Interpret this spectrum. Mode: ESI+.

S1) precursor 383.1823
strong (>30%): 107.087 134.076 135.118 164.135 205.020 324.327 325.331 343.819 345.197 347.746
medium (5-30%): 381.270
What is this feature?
Fragments with one fitting formula: 135.118 C10H15+, 107.087 C8H11+. No formula scored well. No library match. Retention time: 7.5 min.

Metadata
Acquired on: maXis
Preparation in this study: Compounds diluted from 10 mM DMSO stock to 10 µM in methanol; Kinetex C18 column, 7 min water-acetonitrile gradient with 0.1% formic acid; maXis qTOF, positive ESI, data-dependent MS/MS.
Material: natural product library compound MLS000563041
Run type: standard
Method: Bruker maXis qTOF, positive ESI, C18 reversed phase LC-MS/MS
Project: NIH Natural Products Library
